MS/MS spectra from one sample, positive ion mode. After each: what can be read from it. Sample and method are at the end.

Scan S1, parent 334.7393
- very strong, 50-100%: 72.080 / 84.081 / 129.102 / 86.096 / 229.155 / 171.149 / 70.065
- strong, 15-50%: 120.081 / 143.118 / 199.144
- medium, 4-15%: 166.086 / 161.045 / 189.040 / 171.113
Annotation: By mass alone: 129.102 C6H13N2O+, 120.081 C8H10N+, 86.096 C5H12N+, 84.081 C5H10N+, 72.080 C4H10N+, 70.065 C4H8N+. Possible markers: 120.081 (phenylalanine immonium), 86.096 (leucine or isoleucine immonium), 84.081 (lysine or pipecolate immonium). Observed at 5.9 min.

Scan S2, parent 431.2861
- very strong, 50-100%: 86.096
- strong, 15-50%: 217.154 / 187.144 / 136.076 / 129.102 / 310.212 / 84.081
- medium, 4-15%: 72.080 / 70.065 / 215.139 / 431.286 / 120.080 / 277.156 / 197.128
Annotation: Ion formula probably C20H39N4O6+. Estimated probability 0.58. Observed at 6.0 min.
Annotated peaks: m/z 431.286 C20H39N4O6+ (precursor); m/z 310.212 C16H28N3O3+; m/z 217.154 C10H21N2O3+; m/z 215.139 C10H19N2O3+; m/z 197.128 C10H17N2O2+; m/z 187.144 C9H19N2O2+; m/z 136.076 C8H10NO+; m/z 129.102 C6H13N2O+; m/z 120.080 C8H10N+; m/z 86.096 C5H12N+; m/z 84.081 C5H10N+; m/z 72.080 C4H10N+; m/z 70.065 C4H8N+

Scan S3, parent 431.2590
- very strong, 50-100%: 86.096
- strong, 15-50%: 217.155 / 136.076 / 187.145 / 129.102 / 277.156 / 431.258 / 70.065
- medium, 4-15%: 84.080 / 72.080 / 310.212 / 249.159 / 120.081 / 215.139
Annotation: By mass alone: 136.076 C8H10NO+, 129.102 C6H13N2O+, 120.081 C8H10N+, 86.096 C5H12N+, 84.080 C5H10N+, 72.080 C4H10N+, 70.065 C4H8N+. Possible markers: 136.076 (tyrosine immonium), 86.096 (leucine or isoleucine immonium), 70.065 (proline immonium). Observed at 6.0 min.

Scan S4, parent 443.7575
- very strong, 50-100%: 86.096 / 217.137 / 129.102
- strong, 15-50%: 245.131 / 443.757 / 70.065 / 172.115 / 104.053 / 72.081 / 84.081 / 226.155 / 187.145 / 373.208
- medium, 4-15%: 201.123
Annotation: By mass alone: 129.102 C6H13N2O+, 86.096 C5H12N+, 84.081 C5H10N+, 72.081 C4H10N+, 70.065 C4H8N+. Possible markers: 86.096 (leucine or isoleucine immonium), 84.081 (lysine or pipecolate immonium), 70.065 (proline immonium). Observed at 6.1 min.

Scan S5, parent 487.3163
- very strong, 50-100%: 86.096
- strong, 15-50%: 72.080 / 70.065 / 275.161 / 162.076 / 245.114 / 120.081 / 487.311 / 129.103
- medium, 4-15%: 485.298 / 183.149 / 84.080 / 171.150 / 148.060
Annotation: Candidate ion formulas, none certain: C28H43N2O5+, score 0.12. By mass alone: 171.150 C9H19N2O+, 120.081 C8H10N+, 86.096 C5H12N+, 84.080 C5H10N+, 72.080 C4H10N+, 70.065 C4H8N+. Possible markers: 120.081 (phenylalanine immonium), 86.096 (leucine or isoleucine immonium), 70.065 (proline immonium). Observed at 6.2 min.

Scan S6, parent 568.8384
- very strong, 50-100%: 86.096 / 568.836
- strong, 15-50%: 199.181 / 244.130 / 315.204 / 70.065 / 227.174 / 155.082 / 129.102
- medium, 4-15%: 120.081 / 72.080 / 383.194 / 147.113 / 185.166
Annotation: By mass alone: 155.082 C7H11N2O2+, 147.113 C6H15N2O2+, 129.102 C6H13N2O+, 120.081 C8H10N+, 86.096 C5H12N+, 72.080 C4H10N+, 70.065 C4H8N+. Possible markers: 86.096 (leucine or isoleucine immonium), 70.065 (proline immonium). Observed at 6.2 min.

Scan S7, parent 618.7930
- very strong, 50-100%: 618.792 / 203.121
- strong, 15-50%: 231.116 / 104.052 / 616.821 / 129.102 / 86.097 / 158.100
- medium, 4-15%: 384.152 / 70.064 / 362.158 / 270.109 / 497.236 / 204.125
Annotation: By mass alone: 129.102 C6H13N2O+, 86.097 C5H12N+, 70.064 C4H8N+. Possible markers: 86.097 (leucine or isoleucine immonium). Observed at 6.3 min.

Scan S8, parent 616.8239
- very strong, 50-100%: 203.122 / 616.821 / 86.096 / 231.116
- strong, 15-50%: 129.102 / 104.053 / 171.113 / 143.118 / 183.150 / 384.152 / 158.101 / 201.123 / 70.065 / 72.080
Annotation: By mass alone: 171.113 C8H15N2O2+, 143.118 C7H15N2O+, 129.102 C6H13N2O+, 86.096 C5H12N+, 72.080 C4H10N+, 70.065 C4H8N+. Possible markers: 86.096 (leucine or isoleucine immonium), 70.065 (proline immonium). Observed at 6.3 min.

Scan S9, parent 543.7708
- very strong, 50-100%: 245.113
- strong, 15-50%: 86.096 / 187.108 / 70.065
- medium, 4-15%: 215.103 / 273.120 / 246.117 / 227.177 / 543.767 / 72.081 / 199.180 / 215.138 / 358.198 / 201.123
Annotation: By mass alone: 86.096 C5H12N+, 72.081 C4H10N+, 70.065 C4H8N+. Possible markers: 86.096 (leucine or isoleucine immonium), 70.065 (proline immonium). Observed at 6.4 min.

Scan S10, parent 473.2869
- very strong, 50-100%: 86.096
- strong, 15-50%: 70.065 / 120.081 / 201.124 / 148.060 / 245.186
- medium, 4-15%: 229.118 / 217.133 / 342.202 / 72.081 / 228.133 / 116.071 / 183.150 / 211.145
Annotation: Candidate ion formulas, none certain: C23H41N2O8+, score 0.43. By mass alone: 120.081 C8H10N+, 116.071 C5H10NO2+, 86.096 C5H12N+, 72.081 C4H10N+, 70.065 C4H8N+. Possible markers: 120.081 (phenylalanine immonium), 86.096 (leucine or isoleucine immonium), 70.065 (proline immonium). Observed at 6.6 min.

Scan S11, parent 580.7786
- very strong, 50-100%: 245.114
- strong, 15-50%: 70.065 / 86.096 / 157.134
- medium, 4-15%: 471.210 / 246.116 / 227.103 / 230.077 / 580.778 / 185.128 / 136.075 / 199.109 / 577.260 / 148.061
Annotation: By mass alone: 157.134 C8H17N2O+, 148.061 C5H10NO4+, 136.075 C8H10NO+, 86.096 C5H12N+, 70.065 C4H8N+. Possible markers: 86.096 (leucine or isoleucine immonium), 70.065 (proline immonium). Observed at 6.6 min.

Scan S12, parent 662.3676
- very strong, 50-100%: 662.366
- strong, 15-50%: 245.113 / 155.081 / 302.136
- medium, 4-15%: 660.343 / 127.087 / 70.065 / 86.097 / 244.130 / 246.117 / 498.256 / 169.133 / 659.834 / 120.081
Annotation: By mass alone: 155.081 C7H11N2O2+, 127.087 C6H11N2O+, 120.081 C8H10N+, 86.097 C5H12N+, 70.065 C4H8N+. Possible markers: 86.097 (leucine or isoleucine immonium), 70.065 (proline immonium). Observed at 6.6 min.

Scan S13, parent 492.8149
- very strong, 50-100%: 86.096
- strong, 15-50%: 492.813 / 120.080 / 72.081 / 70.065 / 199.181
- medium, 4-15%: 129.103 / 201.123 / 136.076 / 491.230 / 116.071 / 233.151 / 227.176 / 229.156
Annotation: By mass alone: 120.080 C8H10N+, 86.096 C5H12N+, 72.081 C4H10N+, 70.065 C4H8N+. Possible markers: 120.080 (phenylalanine immonium), 86.096 (leucine or isoleucine immonium), 70.065 (proline immonium). Observed at 6.6 min.

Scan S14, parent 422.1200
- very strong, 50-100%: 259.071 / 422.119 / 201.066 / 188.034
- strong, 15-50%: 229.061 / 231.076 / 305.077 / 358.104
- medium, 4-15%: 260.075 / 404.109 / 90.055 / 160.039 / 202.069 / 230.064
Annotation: C18H20N3O9+; most likely C18H19N3O9 as [M+H]+. No structure assigned. Estimated probability 0.73. Observed at 6.8 min.
Annotated peaks: m/z 422.119 C18H20N3O9+ (precursor); m/z 404.109 C18H18N3O8+ loss of H2O; m/z 358.104 C17H16N3O6+ loss of CH2O2 + H2O; m/z 305.077 C14H13N2O6+; m/z 259.071 C13H11N2O4+; m/z 231.076 C12H11N2O3+; m/z 229.061 C12H9N2O3+; m/z 201.066 C11H9N2O2+; m/z 188.034 C10H6NO3+; m/z 160.039 C9H6NO2+; m/z 90.055 C3H8NO2+

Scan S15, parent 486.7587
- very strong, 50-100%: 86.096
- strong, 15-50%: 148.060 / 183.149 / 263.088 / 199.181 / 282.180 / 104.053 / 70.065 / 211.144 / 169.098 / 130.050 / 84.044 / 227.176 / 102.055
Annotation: By mass alone: 130.050 C5H8NO3+, 102.055 C4H8NO2+, 86.096 C5H12N+, 84.044 C4H6NO+, 70.065 C4H8N+. Possible markers: 86.096 (leucine or isoleucine immonium), 84.044 (glutamate or glutamine fragment), 70.065 (proline immonium). Observed at 7.0 min.

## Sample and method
Organism or sample type: Vibrio coralliilyticus
Mass spectrometer: impact II
Preparation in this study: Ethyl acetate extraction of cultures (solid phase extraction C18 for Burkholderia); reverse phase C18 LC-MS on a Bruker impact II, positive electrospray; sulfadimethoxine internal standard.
Material: bacterial culture from coral isolate
Extract: dried (lyophilized) material
